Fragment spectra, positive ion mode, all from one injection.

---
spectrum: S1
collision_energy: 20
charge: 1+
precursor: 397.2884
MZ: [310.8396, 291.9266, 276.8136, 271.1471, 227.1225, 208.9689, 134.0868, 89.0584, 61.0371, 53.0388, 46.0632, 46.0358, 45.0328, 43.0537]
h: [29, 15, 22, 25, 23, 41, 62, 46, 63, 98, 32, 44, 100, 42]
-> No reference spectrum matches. Formula: undetermined. Small ions: 89.0584 C4H9O2+, 53.0388 C4H5+, 46.0632 C2H8N+, 45.0328 C2H5O+, 43.0537 C3H7+. Elutes at 22.7 min.

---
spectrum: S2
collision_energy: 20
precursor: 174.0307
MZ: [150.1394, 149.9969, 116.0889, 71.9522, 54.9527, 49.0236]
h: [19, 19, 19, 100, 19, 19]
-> Best ion formula, uncertain: C5H8N3O2S+. This scan alone may not settle the call. Much of the strong signal is not assigned to this ion. Elutes at 22.7 min.

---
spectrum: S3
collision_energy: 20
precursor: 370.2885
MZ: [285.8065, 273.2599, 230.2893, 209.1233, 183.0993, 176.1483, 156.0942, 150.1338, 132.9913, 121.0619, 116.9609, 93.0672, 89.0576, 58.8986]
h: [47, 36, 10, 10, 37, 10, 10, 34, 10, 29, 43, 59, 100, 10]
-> Best ion formula, uncertain: C21H40NO4+. This scan alone may not settle the call. Much of the strong signal is not assigned to this ion. Elutes at 22.8 min.

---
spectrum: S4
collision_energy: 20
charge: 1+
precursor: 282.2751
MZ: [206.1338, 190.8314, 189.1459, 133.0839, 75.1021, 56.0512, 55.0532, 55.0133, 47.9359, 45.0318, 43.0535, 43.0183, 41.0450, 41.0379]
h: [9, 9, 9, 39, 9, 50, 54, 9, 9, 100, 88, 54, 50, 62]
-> Composition C18H36NO+; not identified further. This scan alone may not settle the call. Elutes at 22.7 min.
Candidates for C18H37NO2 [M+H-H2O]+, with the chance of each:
Palmitoylethanolamide, CCCCCCCCCCCCCCCC(=O)NCCO (36%)
none of these (64%)
Peaks:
41.0379 C3H5+
43.0183 C2H3O+
43.0535 C3H7+
45.0318 C2H5O+
55.0532 C4H7+

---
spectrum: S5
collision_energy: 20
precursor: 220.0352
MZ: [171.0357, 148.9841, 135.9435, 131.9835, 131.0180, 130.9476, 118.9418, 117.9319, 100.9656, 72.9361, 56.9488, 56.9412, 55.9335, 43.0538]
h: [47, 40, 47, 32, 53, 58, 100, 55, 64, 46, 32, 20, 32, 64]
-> Likely inorganic or metal-containing ion. Elutes at 22.8 min.

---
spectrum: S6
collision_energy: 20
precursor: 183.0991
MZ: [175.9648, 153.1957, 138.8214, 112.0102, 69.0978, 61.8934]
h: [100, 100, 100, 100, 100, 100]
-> Best ion formula, uncertain: C10H15O3+. This scan alone may not settle the call. Much of the strong signal is not assigned to this ion. Elutes at 22.8 min.

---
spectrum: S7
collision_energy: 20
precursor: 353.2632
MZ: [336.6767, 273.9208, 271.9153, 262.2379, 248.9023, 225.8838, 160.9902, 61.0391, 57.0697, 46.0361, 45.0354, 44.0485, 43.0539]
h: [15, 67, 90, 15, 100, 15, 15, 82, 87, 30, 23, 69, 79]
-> Best ion formula, uncertain: C21H37O4+. Another ion of the same compound would help confirm this. Much of the strong signal is not assigned to this ion. Elutes at 22.8 min.

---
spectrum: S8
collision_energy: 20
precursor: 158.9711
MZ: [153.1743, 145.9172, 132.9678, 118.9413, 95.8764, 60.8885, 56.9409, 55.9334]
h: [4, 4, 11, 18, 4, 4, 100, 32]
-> Reads as iron adduct ion (FeC4H7O3+). This scan alone may not settle the call. Elutes at 22.8 min.

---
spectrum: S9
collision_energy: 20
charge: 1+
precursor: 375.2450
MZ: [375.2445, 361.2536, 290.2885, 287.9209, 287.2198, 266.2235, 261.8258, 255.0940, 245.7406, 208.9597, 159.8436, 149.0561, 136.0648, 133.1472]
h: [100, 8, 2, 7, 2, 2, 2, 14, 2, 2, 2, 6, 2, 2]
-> Best ion formula, uncertain: C21H36NaO4+. Another ion of the same compound would help confirm this. Elutes at 22.7 min.

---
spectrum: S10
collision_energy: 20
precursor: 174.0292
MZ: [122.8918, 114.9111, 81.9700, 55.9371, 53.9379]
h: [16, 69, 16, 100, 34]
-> Likely inorganic or metal-containing ion. Elutes at 22.8 min.

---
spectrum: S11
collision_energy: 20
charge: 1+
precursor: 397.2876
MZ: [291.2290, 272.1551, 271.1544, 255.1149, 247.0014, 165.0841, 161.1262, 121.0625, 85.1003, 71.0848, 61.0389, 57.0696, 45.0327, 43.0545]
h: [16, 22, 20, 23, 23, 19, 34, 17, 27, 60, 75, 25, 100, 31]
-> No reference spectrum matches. Formula: undetermined. Small ions: 85.1003 C6H13+, 71.0848 C5H11+, 57.0696 C4H9+, 45.0327 C2H5O+, 43.0545 C3H7+. Elutes at 22.8 min.

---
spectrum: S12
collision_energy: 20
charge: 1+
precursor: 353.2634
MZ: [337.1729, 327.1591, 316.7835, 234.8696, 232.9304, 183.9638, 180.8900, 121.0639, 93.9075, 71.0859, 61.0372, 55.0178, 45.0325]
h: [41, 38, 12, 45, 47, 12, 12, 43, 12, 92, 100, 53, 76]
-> Best ion formula, uncertain: C21H37O4+. Another ion of the same compound would help confirm this. Much of the strong signal is not assigned to this ion. Elutes at 22.7 min.

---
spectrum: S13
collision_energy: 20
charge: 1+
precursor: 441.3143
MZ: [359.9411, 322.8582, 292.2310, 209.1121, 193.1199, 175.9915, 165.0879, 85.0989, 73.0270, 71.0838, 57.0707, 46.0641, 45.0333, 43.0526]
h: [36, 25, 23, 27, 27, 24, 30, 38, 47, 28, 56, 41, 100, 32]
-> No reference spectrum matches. Formula: undetermined. Small ions: 85.0989 C6H13+, 73.0270 C3H5O2+, 71.0838 C5H11+, 57.0707 C4H9+, 46.0641 C2H8N+, 45.0333 C2H5O+, 43.0526 C3H7+. Elutes at 22.7 min.

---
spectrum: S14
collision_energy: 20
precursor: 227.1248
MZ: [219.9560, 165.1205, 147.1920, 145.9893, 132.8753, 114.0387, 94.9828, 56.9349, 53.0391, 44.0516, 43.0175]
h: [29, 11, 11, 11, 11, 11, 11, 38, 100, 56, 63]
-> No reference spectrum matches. Formula: undetermined. Small ions: 43.0175 C2H3O+. Elutes at 22.8 min.

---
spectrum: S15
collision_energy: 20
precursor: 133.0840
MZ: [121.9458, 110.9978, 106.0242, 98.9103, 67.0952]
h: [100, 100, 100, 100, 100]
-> Best ion formula, uncertain: C6H13O3+. This scan alone may not settle the call. Much of the strong signal is not assigned to this ion. Elutes at 22.8 min.

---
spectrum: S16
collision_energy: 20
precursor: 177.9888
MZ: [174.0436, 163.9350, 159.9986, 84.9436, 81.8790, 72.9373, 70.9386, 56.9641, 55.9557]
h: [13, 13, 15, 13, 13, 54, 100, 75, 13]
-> Likely inorganic or metal-containing ion. Elutes at 22.7 min.

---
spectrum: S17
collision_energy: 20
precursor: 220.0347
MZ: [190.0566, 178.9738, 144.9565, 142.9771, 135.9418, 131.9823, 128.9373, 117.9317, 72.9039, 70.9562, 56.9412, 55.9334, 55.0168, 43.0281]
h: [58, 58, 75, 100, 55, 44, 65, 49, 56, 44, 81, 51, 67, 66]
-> Likely inorganic or metal-containing ion. Elutes at 22.8 min.

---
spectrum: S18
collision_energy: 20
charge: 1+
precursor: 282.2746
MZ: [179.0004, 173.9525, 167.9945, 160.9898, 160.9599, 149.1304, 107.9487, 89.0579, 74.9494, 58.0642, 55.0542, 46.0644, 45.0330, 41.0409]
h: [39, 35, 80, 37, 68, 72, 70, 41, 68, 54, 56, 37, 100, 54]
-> Best ion formula, uncertain: C18H36NO+. This scan alone may not settle the call. Much of the strong signal is not assigned to this ion. Elutes at 22.8 min.

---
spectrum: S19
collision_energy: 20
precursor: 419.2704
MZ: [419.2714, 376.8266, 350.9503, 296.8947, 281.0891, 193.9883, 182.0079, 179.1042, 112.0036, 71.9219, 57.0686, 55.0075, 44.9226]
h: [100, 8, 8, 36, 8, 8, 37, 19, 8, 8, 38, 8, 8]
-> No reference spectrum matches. Formula: undetermined. Small ions: 112.0036 C4H2NO3+, 57.0686 C4H9+. Elutes at 22.7 min.

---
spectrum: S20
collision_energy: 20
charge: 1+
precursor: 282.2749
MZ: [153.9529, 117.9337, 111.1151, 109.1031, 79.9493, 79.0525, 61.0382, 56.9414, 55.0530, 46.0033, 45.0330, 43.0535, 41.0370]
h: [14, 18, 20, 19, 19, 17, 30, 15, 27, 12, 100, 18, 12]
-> Composition C18H36NO+; not identified further. This scan alone may not settle the call. Elutes at 22.7 min.
Candidates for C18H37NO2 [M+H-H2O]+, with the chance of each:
Palmitoylethanolamide, CCCCCCCCCCCCCCCC(=O)NCCO (36%)
none of these (64%)
Peaks:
41.0370 C3H5+
43.0535 C3H7+
45.0330 C2H5O+
55.0530 C4H7+
79.0525 C6H7+
111.1151 C8H15+

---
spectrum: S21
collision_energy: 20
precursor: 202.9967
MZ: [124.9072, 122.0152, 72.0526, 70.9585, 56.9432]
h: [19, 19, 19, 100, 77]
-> Likely inorganic or metal-containing ion. Elutes at 22.8 min.

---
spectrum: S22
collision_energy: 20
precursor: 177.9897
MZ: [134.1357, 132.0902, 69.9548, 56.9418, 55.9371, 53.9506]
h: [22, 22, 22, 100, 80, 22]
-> Likely inorganic or metal-containing ion. Elutes at 22.7 min.

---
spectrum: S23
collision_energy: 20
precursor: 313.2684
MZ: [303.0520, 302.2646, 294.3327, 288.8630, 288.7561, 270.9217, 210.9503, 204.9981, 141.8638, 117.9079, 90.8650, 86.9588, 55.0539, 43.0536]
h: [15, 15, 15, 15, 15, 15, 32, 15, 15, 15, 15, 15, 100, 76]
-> Best ion formula, uncertain: C19H37O3+. This scan alone may not settle the call. Much of the strong signal is not assigned to this ion. Elutes at 22.7 min.

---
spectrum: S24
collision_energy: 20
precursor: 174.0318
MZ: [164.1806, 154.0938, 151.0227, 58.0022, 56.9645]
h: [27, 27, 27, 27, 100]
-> Best ion formula, uncertain: C5H8N3O2S+. Much of the strong signal is not assigned to this ion. Elutes at 22.8 min.

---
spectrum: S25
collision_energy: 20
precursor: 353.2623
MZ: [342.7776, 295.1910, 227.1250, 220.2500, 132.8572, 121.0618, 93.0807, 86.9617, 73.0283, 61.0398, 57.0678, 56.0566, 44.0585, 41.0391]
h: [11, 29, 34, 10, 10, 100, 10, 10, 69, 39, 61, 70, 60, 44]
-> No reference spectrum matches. Formula: undetermined. Small ions: 73.0283 C3H5O2+, 57.0678 C4H9+, 41.0391 C3H5+. Elutes at 22.8 min.

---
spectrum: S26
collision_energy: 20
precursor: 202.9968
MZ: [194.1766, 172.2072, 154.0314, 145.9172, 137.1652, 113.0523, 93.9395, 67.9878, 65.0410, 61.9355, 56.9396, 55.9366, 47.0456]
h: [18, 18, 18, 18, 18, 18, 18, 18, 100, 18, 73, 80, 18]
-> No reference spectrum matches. Formula: undetermined. Neutral losses: C6H10O4 to 56.9396. Elutes at 22.8 min.

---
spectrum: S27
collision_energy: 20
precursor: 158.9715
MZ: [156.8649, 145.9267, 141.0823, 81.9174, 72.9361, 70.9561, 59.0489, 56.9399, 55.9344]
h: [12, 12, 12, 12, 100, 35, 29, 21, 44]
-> Likely inorganic or metal-containing ion. Elutes at 22.8 min.

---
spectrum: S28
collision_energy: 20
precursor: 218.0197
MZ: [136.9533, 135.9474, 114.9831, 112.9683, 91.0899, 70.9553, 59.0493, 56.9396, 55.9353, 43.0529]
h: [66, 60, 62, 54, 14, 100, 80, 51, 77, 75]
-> Likely inorganic or metal-containing ion. Elutes at 22.8 min.

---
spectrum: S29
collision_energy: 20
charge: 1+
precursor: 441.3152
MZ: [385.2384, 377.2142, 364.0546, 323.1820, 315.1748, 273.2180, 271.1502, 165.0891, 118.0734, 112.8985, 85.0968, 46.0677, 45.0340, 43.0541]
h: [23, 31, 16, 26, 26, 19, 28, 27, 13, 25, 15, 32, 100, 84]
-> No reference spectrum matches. Formula: undetermined. Small ions: 45.0340 C2H5O+, 43.0541 C3H7+. Elutes at 22.7 min.

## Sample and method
Source: Homo sapiens
MS platform: Bruker TIMS tof MS
Preparation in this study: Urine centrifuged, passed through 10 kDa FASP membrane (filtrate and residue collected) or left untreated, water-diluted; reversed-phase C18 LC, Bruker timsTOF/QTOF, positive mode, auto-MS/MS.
Run details: extract: FASP filtrate; material: urine; factor: Metabolite peak Area; sample source: Urine; chromatography: Reversed phase; Bruker Intensity Solo 1.8 C18-2 (2.1 × 100 mm 1.8 μm 90 Å)
Title: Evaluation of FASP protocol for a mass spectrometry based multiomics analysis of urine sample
